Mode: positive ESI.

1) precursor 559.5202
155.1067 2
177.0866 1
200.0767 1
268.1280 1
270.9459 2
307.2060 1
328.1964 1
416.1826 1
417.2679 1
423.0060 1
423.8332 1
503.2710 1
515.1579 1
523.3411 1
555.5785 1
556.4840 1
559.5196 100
Ion formula probably C34H68N2NaO2+. This ion alone may not settle the call. It comes off at 14.2 min.

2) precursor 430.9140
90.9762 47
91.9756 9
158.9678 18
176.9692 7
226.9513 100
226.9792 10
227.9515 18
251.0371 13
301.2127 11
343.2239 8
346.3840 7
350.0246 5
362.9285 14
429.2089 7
Likely inorganic or metal-containing ion. Confidence 0.80. It comes off at 14.6 min.

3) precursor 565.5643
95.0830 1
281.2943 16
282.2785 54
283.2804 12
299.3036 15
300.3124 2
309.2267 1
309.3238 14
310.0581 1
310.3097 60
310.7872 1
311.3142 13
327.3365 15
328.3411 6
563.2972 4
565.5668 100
Likely N-[2-(hexadecanoylamino)ethyl]octadecanamide, CCCCCCCCCCCCCCCCCC(=O)NCCNC(=O)CCCCCCCCCCCCCCC or a close isomer (C36H72N2O2, [M+H]+). Class: Fatty Acyls. Confidence 0.72. It comes off at 13.1 min.
Peaks: m/z 281.2943 C18H37N2+ | m/z 282.2785 C18H36NO+ | m/z 299.3036 C18H39N2O+ | m/z 309.3238 C20H41N2+ | m/z 310.3097 C20H40NO+ | m/z 327.3365 C20H43N2O+ | m/z 565.5668 C36H73N2O2+ precursor
Candidates for C36H72N2O2 [M+H]+, with the chance of each: N-[2-(hexadecanoylamino)ethyl]octadecanamide, CCCCCCCCCCCCCCCCCC(=O)NCCNC(=O)CCCCCCCCCCCCCCC 72% | other 28%

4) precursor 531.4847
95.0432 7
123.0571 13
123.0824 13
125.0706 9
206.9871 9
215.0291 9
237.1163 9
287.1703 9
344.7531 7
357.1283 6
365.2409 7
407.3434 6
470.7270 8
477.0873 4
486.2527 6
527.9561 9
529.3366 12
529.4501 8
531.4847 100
The ion is C32H64N2NaO2+. This ion alone may not settle the call. It comes off at 13.3 min.

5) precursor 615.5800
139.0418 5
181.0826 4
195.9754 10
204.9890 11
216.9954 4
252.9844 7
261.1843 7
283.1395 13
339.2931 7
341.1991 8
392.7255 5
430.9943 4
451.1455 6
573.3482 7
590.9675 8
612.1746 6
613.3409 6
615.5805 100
The ion is C38H76N2NaO2+. This ion alone may not settle the call. It comes off at 13.1 min.

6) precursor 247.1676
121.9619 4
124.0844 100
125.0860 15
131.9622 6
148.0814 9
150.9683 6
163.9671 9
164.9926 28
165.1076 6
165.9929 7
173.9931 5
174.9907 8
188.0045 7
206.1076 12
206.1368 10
The ion is C12H19N6+. A better scan would help confirm this. Much of the strong signal is not assigned to this ion. It comes off at 14.6 min.

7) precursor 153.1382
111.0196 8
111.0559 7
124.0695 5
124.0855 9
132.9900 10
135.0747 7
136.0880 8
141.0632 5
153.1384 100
Ion formula probably C9H17N2+. A better scan would help confirm this. It comes off at 14.3 min.

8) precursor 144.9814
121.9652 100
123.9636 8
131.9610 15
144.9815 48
Likely inorganic or metal-containing ion. Confidence 0.80. It comes off at 14.6 min.

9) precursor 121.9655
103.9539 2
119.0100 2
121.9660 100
Likely inorganic or metal-containing ion. A better scan would help confirm this. Confidence 0.73. It comes off at 14.1 min.

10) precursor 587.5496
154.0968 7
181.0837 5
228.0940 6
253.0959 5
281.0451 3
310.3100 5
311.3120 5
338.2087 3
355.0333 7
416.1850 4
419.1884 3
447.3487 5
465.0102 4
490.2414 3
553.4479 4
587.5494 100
The ion is C36H72N2NaO2+. This ion alone may not settle the call. It comes off at 13.1 min.

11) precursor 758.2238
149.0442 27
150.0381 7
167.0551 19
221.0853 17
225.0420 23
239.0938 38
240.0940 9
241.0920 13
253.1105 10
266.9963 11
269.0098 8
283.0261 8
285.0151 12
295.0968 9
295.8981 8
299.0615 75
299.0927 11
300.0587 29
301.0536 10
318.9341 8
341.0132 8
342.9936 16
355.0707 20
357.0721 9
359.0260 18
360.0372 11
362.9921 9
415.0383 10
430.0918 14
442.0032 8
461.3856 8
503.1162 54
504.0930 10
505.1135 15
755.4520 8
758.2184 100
Likely siloxane background ion. A better scan would help confirm this. Confidence 0.92. It comes off at 14.4 min.

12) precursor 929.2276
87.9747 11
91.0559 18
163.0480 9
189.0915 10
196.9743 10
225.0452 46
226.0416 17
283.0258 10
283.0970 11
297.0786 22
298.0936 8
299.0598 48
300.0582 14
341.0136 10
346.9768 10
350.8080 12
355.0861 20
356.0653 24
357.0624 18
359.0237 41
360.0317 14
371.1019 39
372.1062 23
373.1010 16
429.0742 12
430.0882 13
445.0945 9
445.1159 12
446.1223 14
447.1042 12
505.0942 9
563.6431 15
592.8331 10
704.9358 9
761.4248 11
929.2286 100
Likely siloxane background ion. A better scan would help confirm this. Confidence 0.93. It comes off at 14.1 min.

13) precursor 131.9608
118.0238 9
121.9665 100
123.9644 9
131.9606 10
Likely inorganic or metal-containing ion. A better scan would help confirm this. Confidence 0.70. It comes off at 13.7 min.

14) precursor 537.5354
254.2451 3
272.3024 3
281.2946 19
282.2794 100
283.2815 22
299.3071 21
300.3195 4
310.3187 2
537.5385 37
[M+H]+ of C34H68N2O2; a weak lead is N-[2-(hexadecanoylamino)ethyl]hexadecanamide, CCCCCCCCCCCCCCCC(=O)NCCNC(=O)CCCCCCCCCCCCCCC or something close to it. Class: Fatty Acyls. A better scan would help confirm this. Confidence 0.59. It comes off at 14.2 min.
Peaks: m/z 281.2946 C18H37N2+ | m/z 282.2794 C18H36NO+ | m/z 299.3071 C18H39N2O+ | m/z 537.5385 C34H69N2O2+ precursor
Candidates for C34H68N2O2 [M+H]+, with the chance of each: N-[2-(hexadecanoylamino)ethyl]hexadecanamide, CCCCCCCCCCCCCCCC(=O)NCCNC(=O)CCCCCCCCCCCCCCC 59% | other 41%

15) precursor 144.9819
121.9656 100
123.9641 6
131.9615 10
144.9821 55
Likely inorganic or metal-containing ion. Confidence 0.80. It comes off at 14.2 min.

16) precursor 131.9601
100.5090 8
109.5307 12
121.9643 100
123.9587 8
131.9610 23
Likely inorganic or metal-containing ion. A better scan would help confirm this. Confidence 0.65. It comes off at 13.7 min.

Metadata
Organism: Citrus medica
MS platform: maXis 4G
Preparation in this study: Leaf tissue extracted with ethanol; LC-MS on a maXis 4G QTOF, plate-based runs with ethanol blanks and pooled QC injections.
Strain: Citron
Material: leaf
Extract: ethanol
Title: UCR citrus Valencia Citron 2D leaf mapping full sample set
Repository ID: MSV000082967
